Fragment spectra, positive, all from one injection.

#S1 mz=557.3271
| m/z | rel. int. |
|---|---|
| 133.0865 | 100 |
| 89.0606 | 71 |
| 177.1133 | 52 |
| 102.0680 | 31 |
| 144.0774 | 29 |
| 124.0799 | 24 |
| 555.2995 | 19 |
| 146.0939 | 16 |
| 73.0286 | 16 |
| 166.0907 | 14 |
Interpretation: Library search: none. No formula scored well. By mass alone: 133.0865 C6H13O3+, 89.0606 C4H9O2+, 73.0286 C3H5O2+. Observed at 295 s.

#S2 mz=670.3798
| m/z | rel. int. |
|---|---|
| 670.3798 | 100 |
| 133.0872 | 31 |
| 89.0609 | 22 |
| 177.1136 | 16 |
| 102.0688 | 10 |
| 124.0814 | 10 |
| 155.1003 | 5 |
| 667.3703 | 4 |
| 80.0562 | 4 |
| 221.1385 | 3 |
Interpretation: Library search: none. No formula scored well. Observed at 282 s.

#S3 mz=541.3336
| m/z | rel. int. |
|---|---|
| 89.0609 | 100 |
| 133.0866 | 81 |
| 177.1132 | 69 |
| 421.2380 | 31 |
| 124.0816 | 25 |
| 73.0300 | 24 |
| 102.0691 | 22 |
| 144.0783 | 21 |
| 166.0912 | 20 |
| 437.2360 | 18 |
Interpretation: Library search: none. No formula scored well. By mass alone: 133.0866 C6H13O3+. Observed at 294 s.

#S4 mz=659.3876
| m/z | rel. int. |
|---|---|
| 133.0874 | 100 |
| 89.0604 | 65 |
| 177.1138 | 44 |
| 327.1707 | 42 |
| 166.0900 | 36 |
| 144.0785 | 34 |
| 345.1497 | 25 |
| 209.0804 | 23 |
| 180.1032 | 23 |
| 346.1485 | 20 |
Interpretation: Best ion formula, uncertain: C32H51N8O7+. This spectrum alone may not be enough to confirm it. (p = 0.52). Observed at 283 s.
Peak formulas, by exact mass: 209.0804: C11H13O4+; 327.1707: C19H23N2O3+
Chance of each structure for C32H50N8O7 [M+H]+: CC(C)CC(NC(=O)C(Cc1cnc[nH]1)NC(=O)C(N)C(C)C)C(=O)N1CCCC1C(=O)N1CCCC1C(=O)N1CCCC1C(=O)O (15%); none of these (85%)

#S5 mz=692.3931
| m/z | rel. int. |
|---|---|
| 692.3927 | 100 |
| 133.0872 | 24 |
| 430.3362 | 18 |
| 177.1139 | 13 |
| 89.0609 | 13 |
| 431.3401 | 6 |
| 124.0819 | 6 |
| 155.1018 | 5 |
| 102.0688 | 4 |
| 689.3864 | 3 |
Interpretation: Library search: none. No formula scored well. Observed at 284 s.

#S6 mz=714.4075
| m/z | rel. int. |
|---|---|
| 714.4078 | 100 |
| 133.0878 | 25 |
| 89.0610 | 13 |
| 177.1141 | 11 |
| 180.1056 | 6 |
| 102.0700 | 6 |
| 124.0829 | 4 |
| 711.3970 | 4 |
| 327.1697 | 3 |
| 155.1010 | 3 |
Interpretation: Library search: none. No formula scored well. Observed at 286 s.

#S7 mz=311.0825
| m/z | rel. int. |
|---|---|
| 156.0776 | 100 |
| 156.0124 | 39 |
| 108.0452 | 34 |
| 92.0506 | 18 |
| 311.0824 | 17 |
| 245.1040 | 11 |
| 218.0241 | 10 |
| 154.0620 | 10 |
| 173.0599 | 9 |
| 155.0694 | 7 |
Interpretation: [M+H]+ of C12H14N4O4S; best candidate, uncertain: Sulfadimethoxine, COc1cc(NS(=O)(=O)c2ccc(N)cc2)nc(OC)n1. (p = 0.63). Observed at 259 s.
Peak formulas, by exact mass: 108.0452: C6H6NO+; 154.0620: C6H8N3O2+; 155.0694: C8H11O3+; 156.0124: C6H6NO2S+; 156.0776: C6H10N3O2+; 218.0241: C6H8N3O4S+; 245.1040: C12H13N4O2+; 311.0824: precursor
Chance of each structure for C12H14N4O4S [M+H]+: Sulfadimethoxine, COc1cc(NS(=O)(=O)c2ccc(N)cc2)nc(OC)n1 (63%); Sulfadoxine, COc1ncnc(NS(=O)(=O)c2ccc(N)cc2)c1OC (16%); sulphamoprine, COc1cc(OC)nc(NS(=O)(=O)c2ccc(N)cc2)n1 (14%); none of these (7%)

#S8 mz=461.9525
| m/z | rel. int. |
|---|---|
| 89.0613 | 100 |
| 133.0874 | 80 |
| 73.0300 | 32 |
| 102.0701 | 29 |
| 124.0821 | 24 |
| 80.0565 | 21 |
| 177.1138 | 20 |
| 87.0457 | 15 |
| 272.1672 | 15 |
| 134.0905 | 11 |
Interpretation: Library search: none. No formula scored well. Observed at 285 s.

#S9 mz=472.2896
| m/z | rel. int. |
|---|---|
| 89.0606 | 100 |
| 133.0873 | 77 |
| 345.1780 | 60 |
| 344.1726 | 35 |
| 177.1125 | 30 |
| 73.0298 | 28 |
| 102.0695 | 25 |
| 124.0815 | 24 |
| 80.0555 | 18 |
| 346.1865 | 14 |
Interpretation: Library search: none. No formula scored well. By mass alone: 89.0606 C4H9O2+. Observed at 263 s.

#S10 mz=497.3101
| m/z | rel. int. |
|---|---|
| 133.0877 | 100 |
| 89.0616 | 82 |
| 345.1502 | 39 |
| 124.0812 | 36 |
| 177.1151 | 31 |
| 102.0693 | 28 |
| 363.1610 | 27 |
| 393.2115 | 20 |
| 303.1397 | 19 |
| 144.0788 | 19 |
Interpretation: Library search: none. No formula scored well. Observed at 289 s.

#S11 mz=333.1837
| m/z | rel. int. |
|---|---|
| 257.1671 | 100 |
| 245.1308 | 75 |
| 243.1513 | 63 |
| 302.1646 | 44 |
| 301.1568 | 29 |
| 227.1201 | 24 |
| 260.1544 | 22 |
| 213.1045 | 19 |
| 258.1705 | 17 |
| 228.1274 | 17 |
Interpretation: Likely calcium adduct ion: CaC17H29N2O2+. (p = 0.59). Observed at 282 s.

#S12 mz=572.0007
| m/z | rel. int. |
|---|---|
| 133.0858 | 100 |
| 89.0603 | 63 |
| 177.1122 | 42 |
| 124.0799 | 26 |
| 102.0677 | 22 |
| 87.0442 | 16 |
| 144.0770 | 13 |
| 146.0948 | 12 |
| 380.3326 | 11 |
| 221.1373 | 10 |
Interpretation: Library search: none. No formula scored well. By mass alone: 89.0603 C4H9O2+, 87.0442 C4H7O2+. Observed at 297 s.

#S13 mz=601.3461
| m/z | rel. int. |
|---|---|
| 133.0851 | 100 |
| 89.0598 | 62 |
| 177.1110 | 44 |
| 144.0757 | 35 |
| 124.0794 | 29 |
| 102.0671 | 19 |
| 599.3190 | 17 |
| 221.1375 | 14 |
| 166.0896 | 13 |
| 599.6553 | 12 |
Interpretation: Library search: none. No formula scored well. By mass alone: 144.0757 C5H10N3O2+, 89.0598 C4H9O2+. Observed at 298 s.

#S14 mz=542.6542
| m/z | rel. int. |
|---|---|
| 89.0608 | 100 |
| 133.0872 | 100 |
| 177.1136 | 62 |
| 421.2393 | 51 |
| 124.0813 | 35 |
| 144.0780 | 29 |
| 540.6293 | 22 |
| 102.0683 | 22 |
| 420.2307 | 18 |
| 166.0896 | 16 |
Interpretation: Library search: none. No formula scored well. Observed at 293 s.

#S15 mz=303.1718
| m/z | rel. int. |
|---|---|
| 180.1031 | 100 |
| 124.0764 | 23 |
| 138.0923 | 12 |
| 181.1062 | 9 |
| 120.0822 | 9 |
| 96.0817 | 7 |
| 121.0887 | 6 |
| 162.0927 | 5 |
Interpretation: Best ion formula, uncertain: C17H23N2O3+. (p = 0.53). Observed at 260 s.
Peak formulas, by exact mass: 96.0817: C6H10N+; 124.0764: C7H10NO+; 138.0923: C8H12NO+; 180.1031: C10H14NO2+

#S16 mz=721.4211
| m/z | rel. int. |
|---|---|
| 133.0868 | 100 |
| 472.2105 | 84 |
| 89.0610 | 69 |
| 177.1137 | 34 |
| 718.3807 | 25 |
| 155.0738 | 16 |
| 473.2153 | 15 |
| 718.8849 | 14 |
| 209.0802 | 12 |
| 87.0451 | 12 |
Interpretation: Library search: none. No formula scored well. By mass alone: 133.0868 C6H13O3+. Observed at 273 s.

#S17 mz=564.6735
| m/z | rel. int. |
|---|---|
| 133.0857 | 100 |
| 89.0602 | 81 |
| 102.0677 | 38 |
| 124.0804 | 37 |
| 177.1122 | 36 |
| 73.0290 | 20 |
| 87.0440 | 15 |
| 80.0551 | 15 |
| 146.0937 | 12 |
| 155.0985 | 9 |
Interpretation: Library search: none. No formula scored well. By mass alone: 89.0602 C4H9O2+, 87.0440 C4H7O2+, 73.0290 C3H5O2+. Observed at 297 s.

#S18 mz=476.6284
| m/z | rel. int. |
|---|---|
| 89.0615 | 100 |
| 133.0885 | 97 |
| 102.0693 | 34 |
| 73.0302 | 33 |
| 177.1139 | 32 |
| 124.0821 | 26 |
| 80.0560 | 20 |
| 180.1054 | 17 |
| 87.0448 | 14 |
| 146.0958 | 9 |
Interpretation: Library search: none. No formula scored well. By mass alone: 146.0958 C10H12N+, 87.0448 C4H7O2+. Observed at 287 s.

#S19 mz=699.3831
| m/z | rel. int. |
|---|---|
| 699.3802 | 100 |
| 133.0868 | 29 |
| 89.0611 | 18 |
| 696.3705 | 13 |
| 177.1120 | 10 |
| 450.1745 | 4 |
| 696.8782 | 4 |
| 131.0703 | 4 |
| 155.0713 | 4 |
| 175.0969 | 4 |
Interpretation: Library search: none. No formula scored well. By mass alone: 155.0713 C8H11O3+, 133.0868 C6H13O3+. Observed at 270 s.

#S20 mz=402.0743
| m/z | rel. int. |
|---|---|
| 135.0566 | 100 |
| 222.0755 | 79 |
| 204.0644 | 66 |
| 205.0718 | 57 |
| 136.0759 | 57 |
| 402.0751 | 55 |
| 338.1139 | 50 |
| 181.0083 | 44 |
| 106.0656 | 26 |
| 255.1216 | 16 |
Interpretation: [M+H]+ of C16H14F3N3O4S; best candidate, uncertain: Cc1c(OCC(F)(F)F)ccnc1CS(=O)(=O)c1nc2ccc(O)cc2[nH]1. Class: Benzimidazoles. (p = 0.68). Observed at 260 s.
Peak formulas, by exact mass: 135.0566: C4H8FN2O2+; 205.0718: C9H10F3NO+•; 402.0751: precursor
Chance of each structure for C16H14F3N3O4S [M+H]+: Cc1c(OCC(F)(F)F)ccnc1CS(=O)(=O)c1nc2ccc(O)cc2[nH]1 (68%); Cc1c(OCC(F)(F)F)cc[n+]([O-])c1CS(=O)(=O)c1nc2ccccc2[nH]1 (4%); none of these (28%)

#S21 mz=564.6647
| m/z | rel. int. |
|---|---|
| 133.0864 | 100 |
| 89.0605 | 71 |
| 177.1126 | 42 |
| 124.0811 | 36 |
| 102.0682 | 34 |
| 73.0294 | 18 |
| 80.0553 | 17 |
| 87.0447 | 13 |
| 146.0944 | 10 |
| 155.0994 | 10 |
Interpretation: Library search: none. No formula scored well. By mass alone: 133.0864 C6H13O3+, 89.0605 C4H9O2+, 87.0447 C4H7O2+. Observed at 295 s.

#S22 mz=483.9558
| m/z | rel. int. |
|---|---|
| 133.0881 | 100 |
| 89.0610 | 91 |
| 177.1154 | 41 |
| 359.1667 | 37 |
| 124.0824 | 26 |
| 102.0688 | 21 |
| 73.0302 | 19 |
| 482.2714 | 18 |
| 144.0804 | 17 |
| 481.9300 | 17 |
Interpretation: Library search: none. No formula scored well. By mass alone: 144.0804 C10H10N+. Observed at 287 s.

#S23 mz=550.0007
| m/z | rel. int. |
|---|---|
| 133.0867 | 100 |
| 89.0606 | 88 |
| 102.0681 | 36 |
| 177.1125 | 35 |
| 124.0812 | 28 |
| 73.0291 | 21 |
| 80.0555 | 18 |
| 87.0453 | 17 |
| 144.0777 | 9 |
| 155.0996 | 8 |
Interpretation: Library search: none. No formula scored well. By mass alone: 133.0867 C6H13O3+, 89.0606 C4H9O2+, 73.0291 C3H5O2+. Observed at 295 s.

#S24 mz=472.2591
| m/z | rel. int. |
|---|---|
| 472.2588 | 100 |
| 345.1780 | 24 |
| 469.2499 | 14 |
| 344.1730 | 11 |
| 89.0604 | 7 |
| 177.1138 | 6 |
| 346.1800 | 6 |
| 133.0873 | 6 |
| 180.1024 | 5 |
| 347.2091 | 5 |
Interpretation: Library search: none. No formula scored well. By mass alone: 89.0604 C4H9O2+. Observed at 261 s.

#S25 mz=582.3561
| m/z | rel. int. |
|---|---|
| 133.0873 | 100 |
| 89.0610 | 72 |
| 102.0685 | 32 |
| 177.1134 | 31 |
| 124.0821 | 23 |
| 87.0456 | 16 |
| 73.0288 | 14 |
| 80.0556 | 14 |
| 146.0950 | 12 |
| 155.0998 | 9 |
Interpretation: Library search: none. No formula scored well. By mass alone: 73.0288 C3H5O2+. Observed at 275 s.

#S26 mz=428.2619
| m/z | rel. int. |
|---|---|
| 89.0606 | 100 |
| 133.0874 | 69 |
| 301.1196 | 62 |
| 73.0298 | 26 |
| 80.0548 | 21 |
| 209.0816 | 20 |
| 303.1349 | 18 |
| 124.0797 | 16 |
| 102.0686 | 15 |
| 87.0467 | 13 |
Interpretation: Best ion formula, uncertain: C22H38NO7+. This spectrum alone may not be enough to confirm it. Observed at 256 s.

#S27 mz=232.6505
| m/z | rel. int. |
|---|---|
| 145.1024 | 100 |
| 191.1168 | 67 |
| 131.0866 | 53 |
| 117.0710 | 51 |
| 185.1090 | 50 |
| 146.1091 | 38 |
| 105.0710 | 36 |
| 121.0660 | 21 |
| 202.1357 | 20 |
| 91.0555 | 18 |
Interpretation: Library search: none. No formula scored well. Observed at 266 s.

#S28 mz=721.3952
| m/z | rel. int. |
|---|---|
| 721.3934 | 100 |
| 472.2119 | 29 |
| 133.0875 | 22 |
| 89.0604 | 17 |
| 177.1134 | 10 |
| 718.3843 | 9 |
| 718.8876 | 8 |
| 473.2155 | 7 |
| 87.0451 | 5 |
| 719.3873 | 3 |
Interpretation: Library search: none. No formula scored well. By mass alone: 89.0604 C4H9O2+, 87.0451 C4H7O2+. Observed at 272 s.

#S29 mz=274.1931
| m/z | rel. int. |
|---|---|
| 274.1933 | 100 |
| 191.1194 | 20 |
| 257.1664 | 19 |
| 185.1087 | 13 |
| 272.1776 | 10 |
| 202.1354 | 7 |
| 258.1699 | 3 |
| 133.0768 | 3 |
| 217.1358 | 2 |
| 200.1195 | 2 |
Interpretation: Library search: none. No formula scored well. Precursor loses NH3 to 257.1664. Observed at 266 s.

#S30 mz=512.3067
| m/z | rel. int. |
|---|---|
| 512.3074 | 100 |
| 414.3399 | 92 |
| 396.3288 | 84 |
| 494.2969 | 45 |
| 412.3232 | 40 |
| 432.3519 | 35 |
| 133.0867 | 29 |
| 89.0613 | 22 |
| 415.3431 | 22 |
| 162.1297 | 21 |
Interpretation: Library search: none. No formula scored well. Precursor loses H2O to 494.2969, SO3 to 432.3519. By mass alone: 133.0867 C6H13O3+. Observed at 275 s.

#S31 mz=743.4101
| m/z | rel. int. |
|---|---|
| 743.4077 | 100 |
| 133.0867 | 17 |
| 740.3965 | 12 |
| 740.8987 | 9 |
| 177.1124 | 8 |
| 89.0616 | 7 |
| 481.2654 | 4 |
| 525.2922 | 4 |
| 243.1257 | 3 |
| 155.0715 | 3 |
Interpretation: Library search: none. No formula scored well. By mass alone: 133.0867 C6H13O3+. Observed at 273 s.

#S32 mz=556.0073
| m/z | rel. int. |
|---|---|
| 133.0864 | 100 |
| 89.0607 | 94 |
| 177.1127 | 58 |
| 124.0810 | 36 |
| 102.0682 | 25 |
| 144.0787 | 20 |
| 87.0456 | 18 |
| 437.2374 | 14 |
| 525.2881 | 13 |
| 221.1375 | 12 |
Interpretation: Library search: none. No formula scored well. By mass alone: 133.0864 C6H13O3+. Observed at 296 s.

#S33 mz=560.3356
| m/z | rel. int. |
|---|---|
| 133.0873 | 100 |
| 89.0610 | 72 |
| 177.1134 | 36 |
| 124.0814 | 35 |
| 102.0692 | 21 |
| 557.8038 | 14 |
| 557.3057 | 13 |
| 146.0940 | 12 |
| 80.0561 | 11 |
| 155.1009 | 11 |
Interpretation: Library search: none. No formula scored well. Observed at 272 s.

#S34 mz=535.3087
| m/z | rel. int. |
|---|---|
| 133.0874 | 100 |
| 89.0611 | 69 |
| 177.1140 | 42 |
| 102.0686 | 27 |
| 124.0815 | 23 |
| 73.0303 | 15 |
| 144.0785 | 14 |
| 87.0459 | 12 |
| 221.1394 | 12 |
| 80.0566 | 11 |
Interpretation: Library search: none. No formula scored well. Observed at 292 s.

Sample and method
Organism listed for the study: Homo sapiens
Instrument: maXis
Method: C18 RP-UHPLC, positive polarity, Bruker maXis Impact
Extract: ethanol
Dataset: CIAO C18-LC-MS/MS Positive Polarity
